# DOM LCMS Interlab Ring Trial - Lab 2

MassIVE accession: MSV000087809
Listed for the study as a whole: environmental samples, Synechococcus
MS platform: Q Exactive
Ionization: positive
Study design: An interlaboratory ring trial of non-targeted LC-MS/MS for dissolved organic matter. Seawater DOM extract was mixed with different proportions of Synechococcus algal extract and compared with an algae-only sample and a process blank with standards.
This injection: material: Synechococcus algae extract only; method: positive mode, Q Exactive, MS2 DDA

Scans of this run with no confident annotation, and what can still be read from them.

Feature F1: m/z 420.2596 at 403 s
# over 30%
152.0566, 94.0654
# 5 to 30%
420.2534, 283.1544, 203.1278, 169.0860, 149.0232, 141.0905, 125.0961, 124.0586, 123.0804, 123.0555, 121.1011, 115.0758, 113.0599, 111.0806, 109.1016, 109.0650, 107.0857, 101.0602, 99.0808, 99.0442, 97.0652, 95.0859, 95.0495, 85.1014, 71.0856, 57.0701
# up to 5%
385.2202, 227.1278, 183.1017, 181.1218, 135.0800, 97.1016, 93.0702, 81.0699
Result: Ion formula probably C20H38NO8+. This scan alone may not settle the call.

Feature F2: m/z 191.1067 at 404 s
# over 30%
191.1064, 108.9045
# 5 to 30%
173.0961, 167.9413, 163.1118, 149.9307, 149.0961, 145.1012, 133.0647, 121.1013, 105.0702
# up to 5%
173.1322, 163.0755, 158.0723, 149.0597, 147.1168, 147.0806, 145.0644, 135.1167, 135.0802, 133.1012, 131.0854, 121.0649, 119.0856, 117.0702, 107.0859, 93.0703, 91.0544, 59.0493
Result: Losses from the precursor: H2O to 173.0961, CO to 163.1118, C2H2O to 149.0961, CH2O2 to 145.1012. Assigned ions: 149.0961 C10H13O+, 145.1012 C11H13+, 133.0647 C9H9O+. The ion is C12H15O2+.

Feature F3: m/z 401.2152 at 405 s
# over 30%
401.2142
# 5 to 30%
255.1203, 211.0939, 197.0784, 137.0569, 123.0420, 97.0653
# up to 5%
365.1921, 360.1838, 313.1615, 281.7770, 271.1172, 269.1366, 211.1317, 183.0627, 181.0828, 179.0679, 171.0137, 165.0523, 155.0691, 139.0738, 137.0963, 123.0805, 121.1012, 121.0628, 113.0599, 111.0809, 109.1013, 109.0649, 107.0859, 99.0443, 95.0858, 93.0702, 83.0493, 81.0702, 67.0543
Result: Ion formula probably C16H29N6O6+. The call may need more than this one scan.

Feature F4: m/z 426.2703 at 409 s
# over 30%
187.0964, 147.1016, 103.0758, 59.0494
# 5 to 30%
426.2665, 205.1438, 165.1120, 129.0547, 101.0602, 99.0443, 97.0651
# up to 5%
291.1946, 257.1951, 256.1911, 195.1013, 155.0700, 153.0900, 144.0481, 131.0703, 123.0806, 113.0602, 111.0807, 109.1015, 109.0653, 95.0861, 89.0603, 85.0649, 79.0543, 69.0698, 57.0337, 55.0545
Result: Peaks explained: 147.1016 C7H15O3+, 59.0494 C3H7O+. Ion formula probably C19H40NO9+.

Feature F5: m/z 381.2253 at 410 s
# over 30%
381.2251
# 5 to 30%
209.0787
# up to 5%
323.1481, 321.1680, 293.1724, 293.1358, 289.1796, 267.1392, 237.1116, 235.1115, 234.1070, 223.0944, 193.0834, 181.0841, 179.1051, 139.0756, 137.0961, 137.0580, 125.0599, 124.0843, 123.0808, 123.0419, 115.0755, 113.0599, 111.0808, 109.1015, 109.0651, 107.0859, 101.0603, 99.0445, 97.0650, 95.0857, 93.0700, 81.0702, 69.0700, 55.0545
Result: Small ions: 109.1015 C8H13+, 109.0651 C7H9O+, 101.0603 C5H9O2+, 99.0445 C5H7O2+, 97.0650 C6H9O+. Tentative formulas, best first: C19H34NaO6+ (score 0.15, explains 100%).

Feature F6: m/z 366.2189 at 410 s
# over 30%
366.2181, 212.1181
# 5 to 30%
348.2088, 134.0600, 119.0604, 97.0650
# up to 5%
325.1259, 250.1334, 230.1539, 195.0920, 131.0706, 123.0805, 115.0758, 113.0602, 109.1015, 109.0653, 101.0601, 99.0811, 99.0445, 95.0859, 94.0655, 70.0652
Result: Losses from the precursor: H2O to 348.2088. Peaks explained: 348.2088 C22H26N3O+, 212.1181 C13H14N3+, 134.0600 C8H8NO+, 119.0604 C7H7N2+. Likely formula C22H27N3O2 ([M+H]+, ion C22H28N3O2+).

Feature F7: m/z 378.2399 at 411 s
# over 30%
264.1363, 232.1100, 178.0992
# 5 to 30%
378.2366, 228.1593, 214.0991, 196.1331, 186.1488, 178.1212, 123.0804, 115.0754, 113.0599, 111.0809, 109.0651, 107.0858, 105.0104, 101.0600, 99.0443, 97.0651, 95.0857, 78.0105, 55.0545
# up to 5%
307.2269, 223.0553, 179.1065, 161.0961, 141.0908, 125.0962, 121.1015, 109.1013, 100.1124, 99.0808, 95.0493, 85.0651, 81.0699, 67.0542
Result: Small ions: 115.0754 C6H11O2+, 113.0599 C6H9O2+, 101.0600 C5H9O2+, 99.0443 C5H7O2+, 97.0651 C6H9O+. Tentative formulas, best first: C20H32N3O4+ (score 0.19, explains 94%); C18H37NO5P+ (score 0.12, explains 93%).

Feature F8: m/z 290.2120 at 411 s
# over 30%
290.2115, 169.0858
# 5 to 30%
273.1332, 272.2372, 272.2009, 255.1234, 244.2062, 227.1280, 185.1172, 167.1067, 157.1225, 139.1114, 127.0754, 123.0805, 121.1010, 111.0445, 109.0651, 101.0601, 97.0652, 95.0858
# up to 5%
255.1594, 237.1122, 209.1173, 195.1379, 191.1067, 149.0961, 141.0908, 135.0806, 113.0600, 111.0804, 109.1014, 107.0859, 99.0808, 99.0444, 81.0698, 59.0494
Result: Losses from the precursor: H2O to 272.2009, CH2O2 to 244.2062. Ion formula probably C18H28NO2+.

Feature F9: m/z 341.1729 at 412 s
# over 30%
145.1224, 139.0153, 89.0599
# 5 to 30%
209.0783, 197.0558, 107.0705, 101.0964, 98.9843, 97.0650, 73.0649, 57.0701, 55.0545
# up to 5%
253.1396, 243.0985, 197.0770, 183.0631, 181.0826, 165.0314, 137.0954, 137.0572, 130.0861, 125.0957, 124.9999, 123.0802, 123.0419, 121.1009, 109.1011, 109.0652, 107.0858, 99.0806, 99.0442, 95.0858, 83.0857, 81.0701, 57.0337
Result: Peaks explained: 145.1224 C8H17O2+, 139.0153 C3H8O4P+, 89.0599 C4H9O2+. Ion formula probably C14H30O7P+.

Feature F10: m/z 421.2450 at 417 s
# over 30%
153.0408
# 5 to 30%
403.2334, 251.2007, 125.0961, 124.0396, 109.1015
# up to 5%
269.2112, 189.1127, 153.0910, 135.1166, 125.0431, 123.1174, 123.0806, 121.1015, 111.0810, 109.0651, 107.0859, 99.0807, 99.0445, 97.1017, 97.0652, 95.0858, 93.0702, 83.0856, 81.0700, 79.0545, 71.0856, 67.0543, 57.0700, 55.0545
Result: Losses from the precursor: H2O to 403.2334. Ion formula probably C20H37O9+. Another ion of the same compound would help confirm this.

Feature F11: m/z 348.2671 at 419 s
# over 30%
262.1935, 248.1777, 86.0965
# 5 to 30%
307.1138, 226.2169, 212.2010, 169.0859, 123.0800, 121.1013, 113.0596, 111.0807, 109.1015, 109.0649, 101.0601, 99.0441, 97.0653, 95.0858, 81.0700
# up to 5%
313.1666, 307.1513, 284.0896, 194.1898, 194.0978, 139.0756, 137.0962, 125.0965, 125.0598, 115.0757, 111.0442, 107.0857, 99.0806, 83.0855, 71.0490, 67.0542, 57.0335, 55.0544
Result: Small ions: 113.0596 C6H9O2+, 109.0649 C7H9O+, 99.0441 C5H7O2+, 97.0653 C6H9O+, 86.0965 C5H12N+. Often a marker: 86.0965 (leucine or isoleucine immonium); isomers are possible.

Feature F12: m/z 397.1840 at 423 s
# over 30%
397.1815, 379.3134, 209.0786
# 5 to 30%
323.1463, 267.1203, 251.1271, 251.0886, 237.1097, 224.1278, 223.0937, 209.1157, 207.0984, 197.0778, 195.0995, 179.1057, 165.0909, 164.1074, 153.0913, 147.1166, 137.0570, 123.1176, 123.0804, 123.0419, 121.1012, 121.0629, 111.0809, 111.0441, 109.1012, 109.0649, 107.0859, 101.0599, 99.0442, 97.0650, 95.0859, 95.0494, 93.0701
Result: Peaks explained: 237.1097 C11H18NaO4+, 209.0786 C9H14NaO4+, 123.0419 C5H8NaO2+. Likely formula C18H30O8 ([M+Na]+, ion C18H30NaO8+).

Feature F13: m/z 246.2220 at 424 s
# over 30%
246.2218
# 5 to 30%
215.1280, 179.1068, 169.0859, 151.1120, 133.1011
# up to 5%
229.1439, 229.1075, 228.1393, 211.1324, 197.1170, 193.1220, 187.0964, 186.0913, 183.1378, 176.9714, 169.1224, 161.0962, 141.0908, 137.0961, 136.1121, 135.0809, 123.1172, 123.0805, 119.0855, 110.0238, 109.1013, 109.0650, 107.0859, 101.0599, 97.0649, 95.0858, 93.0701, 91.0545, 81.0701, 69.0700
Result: Small ions: 136.1121 C9H14N+, 133.1011 C10H13+, 123.1172 C9H15+, 109.1013 C8H13+, 69.0700 C5H9+.

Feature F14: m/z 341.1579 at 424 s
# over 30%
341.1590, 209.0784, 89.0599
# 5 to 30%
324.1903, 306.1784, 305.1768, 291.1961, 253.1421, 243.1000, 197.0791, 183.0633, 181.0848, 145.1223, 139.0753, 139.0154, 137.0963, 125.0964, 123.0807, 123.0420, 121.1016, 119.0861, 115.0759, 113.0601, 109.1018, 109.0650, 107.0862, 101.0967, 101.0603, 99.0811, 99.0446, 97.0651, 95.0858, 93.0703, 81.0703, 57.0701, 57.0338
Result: Ion formula probably C15H26NaO7+. Another ion of the same compound would help confirm this.

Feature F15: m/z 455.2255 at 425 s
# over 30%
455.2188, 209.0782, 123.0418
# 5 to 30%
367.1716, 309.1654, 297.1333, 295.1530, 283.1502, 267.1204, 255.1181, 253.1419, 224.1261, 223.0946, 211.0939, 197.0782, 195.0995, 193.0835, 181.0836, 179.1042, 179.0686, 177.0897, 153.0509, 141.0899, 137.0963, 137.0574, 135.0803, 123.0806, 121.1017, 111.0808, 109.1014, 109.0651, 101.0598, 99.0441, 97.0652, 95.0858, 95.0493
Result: Small ions: 135.0803 C9H11O+, 109.0651 C7H9O+, 99.0441 C5H7O2+, 97.0652 C6H9O+, 95.0858 C7H11+. Tentative formulas, best first: C21H36NaO9+ (score 0.16, explains 92%).

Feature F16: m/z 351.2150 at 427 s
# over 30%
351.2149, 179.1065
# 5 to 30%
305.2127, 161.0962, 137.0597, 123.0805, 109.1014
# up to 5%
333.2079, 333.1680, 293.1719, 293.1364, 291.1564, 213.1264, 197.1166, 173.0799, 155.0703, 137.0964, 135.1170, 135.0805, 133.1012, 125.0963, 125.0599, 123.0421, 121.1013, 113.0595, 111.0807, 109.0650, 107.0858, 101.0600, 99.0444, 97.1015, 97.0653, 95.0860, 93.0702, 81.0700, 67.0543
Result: Ion formula probably C18H32NaO5+. The call may need more than this one scan.
